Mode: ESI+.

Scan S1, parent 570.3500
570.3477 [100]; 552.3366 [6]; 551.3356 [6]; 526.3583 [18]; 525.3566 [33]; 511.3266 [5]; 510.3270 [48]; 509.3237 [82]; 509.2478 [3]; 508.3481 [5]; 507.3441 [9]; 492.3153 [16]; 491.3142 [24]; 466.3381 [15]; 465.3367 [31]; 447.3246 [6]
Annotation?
Tentative composition C32H50NaO7+. What was isolated is the M+1 isotope of that ion. Eluted at 6.4 min.

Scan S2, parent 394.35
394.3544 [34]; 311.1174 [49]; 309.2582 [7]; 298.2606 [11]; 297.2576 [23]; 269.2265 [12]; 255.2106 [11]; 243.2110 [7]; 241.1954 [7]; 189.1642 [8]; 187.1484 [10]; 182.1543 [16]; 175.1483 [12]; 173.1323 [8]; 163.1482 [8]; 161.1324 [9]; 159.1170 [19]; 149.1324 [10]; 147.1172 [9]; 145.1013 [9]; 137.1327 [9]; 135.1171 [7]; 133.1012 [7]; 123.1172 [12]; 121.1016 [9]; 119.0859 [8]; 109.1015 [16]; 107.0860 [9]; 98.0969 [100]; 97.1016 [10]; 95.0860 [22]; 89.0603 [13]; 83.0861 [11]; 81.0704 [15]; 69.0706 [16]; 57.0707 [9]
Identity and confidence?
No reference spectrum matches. No confident formula. Fragments with one fitting formula: 173.1323 C13H17+, 163.1482 C12H19+, 161.1324 C12H17+, 159.1170 C12H15+, 149.1324 C11H17+, 147.1172 C11H15+, 145.1013 C11H13+, 137.1327 C10H17+, 135.1171 C10H15+, 133.1012 C10H13+, 123.1172 C9H15+, 119.0859 C9H11+, 109.1015 C8H13+, 107.0860 C8H11+, 98.0969 C6H12N+, 97.1016 C7H13+, 95.0860 C7H11+, 89.0603 C4H9O2+, 83.0861 C6H11+, 81.0704 C6H9+. Eluted at 7.2 min.

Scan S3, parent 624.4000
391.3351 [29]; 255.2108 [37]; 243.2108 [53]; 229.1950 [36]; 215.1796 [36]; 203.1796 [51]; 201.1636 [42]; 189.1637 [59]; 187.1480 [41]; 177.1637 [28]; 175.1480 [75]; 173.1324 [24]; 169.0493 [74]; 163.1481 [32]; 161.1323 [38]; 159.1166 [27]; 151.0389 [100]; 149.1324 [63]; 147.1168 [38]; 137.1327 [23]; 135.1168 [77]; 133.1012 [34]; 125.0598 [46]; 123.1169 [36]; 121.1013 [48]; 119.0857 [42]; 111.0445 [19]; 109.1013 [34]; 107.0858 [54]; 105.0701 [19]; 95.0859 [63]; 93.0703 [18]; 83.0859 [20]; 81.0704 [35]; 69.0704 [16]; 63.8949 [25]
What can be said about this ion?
Likely formula C38H54O7 ([M+H]+, ion C38H55O7+). What was isolated is the M+1 isotope of that ion. Eluted at 6.4 min.

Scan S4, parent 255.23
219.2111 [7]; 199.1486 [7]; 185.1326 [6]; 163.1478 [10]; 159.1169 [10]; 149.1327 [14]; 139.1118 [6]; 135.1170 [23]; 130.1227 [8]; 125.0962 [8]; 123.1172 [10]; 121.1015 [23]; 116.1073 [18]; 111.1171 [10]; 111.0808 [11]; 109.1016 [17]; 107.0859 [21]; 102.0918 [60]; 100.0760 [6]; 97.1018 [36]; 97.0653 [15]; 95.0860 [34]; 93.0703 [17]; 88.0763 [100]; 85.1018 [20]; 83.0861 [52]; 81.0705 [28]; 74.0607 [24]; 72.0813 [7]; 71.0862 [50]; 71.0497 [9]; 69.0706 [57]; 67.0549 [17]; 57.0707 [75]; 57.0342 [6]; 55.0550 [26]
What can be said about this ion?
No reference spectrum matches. No confident formula. Fragments with one fitting formula: 139.1118 C9H15O+. Eluted at 7.2 min.

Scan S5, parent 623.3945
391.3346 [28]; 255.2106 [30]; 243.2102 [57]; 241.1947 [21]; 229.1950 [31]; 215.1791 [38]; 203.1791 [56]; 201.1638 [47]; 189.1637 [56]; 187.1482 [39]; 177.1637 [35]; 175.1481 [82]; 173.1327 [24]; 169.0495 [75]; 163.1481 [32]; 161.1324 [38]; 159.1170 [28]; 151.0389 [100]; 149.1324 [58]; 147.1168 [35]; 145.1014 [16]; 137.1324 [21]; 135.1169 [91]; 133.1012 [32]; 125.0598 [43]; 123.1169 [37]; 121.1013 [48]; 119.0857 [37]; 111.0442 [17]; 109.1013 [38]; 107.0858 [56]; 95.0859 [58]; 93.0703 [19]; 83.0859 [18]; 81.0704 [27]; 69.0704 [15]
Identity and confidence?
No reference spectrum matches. No confident formula. Fragments with one fitting formula: 173.1327 C13H17+, 163.1481 C12H19+, 161.1324 C12H17+, 159.1170 C12H15+, 149.1324 C11H17+, 147.1168 C11H15+, 145.1014 C11H13+, 137.1324 C10H17+, 135.1169 C10H15+, 133.1012 C10H13+, 125.0598 C7H9O2+, 123.1169 C9H15+, 119.0857 C9H11+, 111.0442 C6H7O2+, 109.1013 C8H13+, 107.0858 C8H11+, 95.0859 C7H11+, 93.0703 C7H9+, 83.0859 C6H11+, 81.0704 C6H9+, 69.0704 C5H9+. Eluted at 6.4 min.

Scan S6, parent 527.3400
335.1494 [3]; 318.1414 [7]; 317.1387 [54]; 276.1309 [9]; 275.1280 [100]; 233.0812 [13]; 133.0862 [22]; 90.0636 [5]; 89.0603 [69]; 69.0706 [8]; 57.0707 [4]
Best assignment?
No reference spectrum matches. No confident formula. Fragments with one fitting formula: 133.0862 C6H13O3+, 89.0603 C4H9O2+, 69.0706 C5H9+. Possible markers: 133.0862 (polyethylene glycol unit), 89.0603 (polyethylene glycol unit). Eluted at 7.1 min.

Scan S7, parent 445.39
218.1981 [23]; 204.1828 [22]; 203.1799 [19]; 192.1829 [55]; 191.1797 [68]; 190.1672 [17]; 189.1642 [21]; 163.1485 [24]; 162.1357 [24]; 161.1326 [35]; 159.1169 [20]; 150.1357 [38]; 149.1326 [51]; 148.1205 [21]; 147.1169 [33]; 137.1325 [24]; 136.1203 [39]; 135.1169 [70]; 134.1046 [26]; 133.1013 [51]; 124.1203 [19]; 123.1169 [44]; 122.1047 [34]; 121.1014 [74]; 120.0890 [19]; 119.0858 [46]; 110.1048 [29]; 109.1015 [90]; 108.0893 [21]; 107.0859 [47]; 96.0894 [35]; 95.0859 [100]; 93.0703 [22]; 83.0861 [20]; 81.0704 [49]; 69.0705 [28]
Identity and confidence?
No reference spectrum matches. No confident formula. Fragments with one fitting formula: 163.1485 C12H19+, 161.1326 C12H17+, 159.1169 C12H15+, 149.1326 C11H17+, 147.1169 C11H15+, 137.1325 C10H17+, 135.1169 C10H15+, 133.1013 C10H13+, 123.1169 C9H15+, 119.0858 C9H11+, 109.1015 C8H13+, 107.0859 C8H11+, 95.0859 C7H11+, 93.0703 C7H9+, 83.0861 C6H11+, 81.0704 C6H9+, 69.0705 C5H9+. Eluted at 6.9 min.

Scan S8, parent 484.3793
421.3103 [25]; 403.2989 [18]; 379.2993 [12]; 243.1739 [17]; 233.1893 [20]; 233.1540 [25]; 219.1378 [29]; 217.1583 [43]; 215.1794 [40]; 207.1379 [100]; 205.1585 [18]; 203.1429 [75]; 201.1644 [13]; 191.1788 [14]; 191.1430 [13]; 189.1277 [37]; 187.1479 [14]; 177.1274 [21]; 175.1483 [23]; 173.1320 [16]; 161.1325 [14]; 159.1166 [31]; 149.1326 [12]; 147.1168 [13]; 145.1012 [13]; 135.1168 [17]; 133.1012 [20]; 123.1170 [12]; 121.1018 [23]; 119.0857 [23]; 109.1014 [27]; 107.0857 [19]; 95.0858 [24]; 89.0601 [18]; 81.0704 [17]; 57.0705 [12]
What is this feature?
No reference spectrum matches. No confident formula. Fragments with one fitting formula: 161.1325 C12H17+, 149.1326 C11H17+, 147.1168 C11H15+, 145.1012 C11H13+, 135.1168 C10H15+, 133.1012 C10H13+, 123.1170 C9H15+, 119.0857 C9H11+, 109.1014 C8H13+, 107.0857 C8H11+, 95.0858 C7H11+, 89.0601 C4H9O2+, 81.0704 C6H9+, 57.0705 C4H9+. Possible markers: 89.0601 (polyethylene glycol unit). Eluted at 6.7 min.

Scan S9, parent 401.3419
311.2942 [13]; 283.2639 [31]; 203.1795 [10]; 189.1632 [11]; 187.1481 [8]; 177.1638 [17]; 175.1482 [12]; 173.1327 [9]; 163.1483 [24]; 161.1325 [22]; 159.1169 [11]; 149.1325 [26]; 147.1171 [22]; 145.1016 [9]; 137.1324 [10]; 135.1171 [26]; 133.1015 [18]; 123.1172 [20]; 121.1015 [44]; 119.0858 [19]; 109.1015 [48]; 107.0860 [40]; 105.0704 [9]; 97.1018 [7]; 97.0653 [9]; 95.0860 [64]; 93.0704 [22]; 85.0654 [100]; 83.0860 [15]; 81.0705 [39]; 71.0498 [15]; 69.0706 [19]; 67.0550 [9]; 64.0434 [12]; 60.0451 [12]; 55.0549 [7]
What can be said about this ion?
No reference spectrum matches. No confident formula. Fragments with one fitting formula: 173.1327 C13H17+, 163.1483 C12H19+, 161.1325 C12H17+, 159.1169 C12H15+, 149.1325 C11H17+, 147.1171 C11H15+, 145.1016 C11H13+, 137.1324 C10H17+, 135.1171 C10H15+, 133.1015 C10H13+, 123.1172 C9H15+, 119.0858 C9H11+, 109.1015 C8H13+, 107.0860 C8H11+, 105.0704 C8H9+, 97.1018 C7H13+, 97.0653 C6H9O+, 95.0860 C7H11+, 93.0704 C7H9+, 85.0654 C5H9O+, 83.0860 C6H11+, 81.0705 C6H9+, 71.0498 C4H7O+, 69.0706 C5H9+. Eluted at 7.1 min.

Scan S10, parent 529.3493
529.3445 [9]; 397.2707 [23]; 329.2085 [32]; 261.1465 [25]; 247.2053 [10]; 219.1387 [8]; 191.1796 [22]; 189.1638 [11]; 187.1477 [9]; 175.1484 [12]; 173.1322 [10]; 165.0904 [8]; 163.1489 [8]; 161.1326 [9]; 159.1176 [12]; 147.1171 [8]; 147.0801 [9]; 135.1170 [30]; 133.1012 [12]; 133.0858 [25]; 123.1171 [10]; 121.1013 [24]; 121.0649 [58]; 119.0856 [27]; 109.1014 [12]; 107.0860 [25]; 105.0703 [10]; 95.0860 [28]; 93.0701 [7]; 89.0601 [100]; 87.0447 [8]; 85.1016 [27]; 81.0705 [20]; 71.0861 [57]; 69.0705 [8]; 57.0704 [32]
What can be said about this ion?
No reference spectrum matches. No confident formula. Fragments with one fitting formula: 163.1489 C12H19+, 161.1326 C12H17+, 159.1176 C12H15+, 147.1171 C11H15+, 135.1170 C10H15+, 133.1012 C10H13+, 133.0858 C6H13O3+, 123.1171 C9H15+, 121.0649 C8H9O+, 119.0856 C9H11+, 109.1014 C8H13+, 107.0860 C8H11+, 105.0703 C8H9+, 95.0860 C7H11+, 93.0701 C7H9+, 89.0601 C4H9O2+, 87.0447 C4H7O2+, 85.1016 C6H13+, 81.0705 C6H9+, 71.0861 C5H11+, 69.0705 C5H9+, 57.0704 C4H9+. Possible markers: 133.0858 (polyethylene glycol unit), 89.0601 (polyethylene glycol unit). Eluted at 6.5 min.

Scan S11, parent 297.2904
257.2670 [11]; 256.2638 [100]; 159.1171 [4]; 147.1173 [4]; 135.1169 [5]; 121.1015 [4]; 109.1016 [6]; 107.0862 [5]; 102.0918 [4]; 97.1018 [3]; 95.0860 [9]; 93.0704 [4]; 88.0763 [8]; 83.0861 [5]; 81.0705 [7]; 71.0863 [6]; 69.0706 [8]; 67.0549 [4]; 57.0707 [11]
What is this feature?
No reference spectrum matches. No confident formula. Fragments with one fitting formula: 109.1016 C8H13+, 95.0860 C7H11+, 88.0763 C4H10NO+, 81.0705 C6H9+. Eluted at 7.1 min.

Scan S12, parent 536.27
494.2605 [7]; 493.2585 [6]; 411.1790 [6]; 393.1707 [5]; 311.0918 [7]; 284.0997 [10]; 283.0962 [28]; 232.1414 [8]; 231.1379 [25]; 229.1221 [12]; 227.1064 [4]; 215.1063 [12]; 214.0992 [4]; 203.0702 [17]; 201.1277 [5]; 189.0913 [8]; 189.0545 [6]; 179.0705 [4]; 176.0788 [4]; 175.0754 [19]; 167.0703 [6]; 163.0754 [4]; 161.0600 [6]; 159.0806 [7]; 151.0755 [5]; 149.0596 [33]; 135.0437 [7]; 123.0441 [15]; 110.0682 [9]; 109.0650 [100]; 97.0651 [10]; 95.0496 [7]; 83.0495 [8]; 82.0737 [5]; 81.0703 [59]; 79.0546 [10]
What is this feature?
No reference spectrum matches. No confident formula. Fragments with one fitting formula: 123.0441 C7H7O2+, 109.0650 C7H9O+, 97.0651 C6H9O+, 95.0496 C6H7O+, 83.0495 C5H7O+, 81.0703 C6H9+, 79.0546 C6H7+. Eluted at 6.4 min.

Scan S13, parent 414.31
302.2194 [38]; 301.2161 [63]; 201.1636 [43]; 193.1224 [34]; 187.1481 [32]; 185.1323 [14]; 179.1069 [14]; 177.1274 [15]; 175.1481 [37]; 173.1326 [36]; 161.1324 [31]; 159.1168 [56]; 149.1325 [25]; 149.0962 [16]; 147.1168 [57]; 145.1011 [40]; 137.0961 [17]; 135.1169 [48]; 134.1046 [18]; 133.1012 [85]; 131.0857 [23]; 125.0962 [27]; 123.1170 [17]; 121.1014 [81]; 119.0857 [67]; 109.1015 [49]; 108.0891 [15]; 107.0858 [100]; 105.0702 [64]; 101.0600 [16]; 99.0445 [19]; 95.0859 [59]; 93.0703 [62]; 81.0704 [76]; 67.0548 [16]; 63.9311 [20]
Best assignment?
Tentative composition C27H41O3+. What was isolated is the M+1 isotope of that ion. Eluted at 6.6 min.

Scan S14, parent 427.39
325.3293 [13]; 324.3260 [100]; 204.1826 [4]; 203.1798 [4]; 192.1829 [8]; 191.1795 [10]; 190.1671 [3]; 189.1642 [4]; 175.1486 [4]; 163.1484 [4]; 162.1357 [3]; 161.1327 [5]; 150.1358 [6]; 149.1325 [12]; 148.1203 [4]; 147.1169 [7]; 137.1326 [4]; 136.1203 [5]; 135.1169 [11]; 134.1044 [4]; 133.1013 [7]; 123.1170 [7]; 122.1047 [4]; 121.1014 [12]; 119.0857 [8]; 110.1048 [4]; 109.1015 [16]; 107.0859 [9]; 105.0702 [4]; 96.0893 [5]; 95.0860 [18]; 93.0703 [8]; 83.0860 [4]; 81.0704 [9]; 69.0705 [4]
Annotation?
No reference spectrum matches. No confident formula. Fragments with one fitting formula: 149.1325 C11H17+, 147.1169 C11H15+, 135.1169 C10H15+, 133.1013 C10H13+, 123.1170 C9H15+, 119.0857 C9H11+, 109.1015 C8H13+, 107.0859 C8H11+, 95.0860 C7H11+, 93.0703 C7H9+, 81.0704 C6H9+. Eluted at 6.5 min.

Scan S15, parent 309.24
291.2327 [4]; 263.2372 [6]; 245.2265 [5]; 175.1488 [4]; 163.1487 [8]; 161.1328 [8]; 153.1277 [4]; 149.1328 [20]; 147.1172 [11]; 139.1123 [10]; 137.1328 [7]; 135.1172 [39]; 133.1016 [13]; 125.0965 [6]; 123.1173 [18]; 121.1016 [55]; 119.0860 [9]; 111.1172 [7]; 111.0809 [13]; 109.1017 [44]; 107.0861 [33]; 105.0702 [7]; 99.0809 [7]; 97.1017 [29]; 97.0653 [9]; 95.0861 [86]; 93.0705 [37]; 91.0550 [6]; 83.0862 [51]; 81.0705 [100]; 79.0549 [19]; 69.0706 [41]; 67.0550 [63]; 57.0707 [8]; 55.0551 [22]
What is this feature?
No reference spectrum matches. No confident formula. Fragments with one fitting formula: 111.1172 C8H15+, 109.1017 C8H13+, 107.0861 C8H11+, 105.0702 C8H9+, 99.0809 C6H11O+, 97.1017 C7H13+, 97.0653 C6H9O+, 95.0861 C7H11+, 93.0705 C7H9+, 83.0862 C6H11+, 81.0705 C6H9+, 79.0549 C6H7+. Eluted at 6.6 min.

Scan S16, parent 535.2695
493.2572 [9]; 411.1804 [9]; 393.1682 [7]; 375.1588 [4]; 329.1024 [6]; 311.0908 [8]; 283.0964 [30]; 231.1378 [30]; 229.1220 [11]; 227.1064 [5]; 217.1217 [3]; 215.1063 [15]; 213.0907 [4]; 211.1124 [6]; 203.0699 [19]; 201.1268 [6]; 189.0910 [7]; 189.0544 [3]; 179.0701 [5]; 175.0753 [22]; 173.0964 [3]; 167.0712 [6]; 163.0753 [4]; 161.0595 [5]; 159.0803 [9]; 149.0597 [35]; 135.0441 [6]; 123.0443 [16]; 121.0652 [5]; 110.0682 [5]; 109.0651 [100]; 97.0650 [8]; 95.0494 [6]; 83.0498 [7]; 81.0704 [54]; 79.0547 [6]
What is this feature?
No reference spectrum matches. No confident formula. Fragments with one fitting formula: 123.0443 C7H7O2+, 109.0651 C7H9O+, 97.0650 C6H9O+, 95.0494 C6H7O+, 83.0498 C5H7O+, 81.0704 C6H9+, 79.0547 C6H7+. Eluted at 6.4 min.

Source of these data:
Organism: Euphorbiaceae
Mass spectrometer: Q-Exactive Plus
Preparation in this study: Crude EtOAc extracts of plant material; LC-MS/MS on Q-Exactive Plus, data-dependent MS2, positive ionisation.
Setting: New Caledonia
Material: plant crude extract
Extract: ethyl acetate
Method: Q-Exactive Plus, ddMS2, positive mode
Project: New Caledonian Euphorbiaceae part2
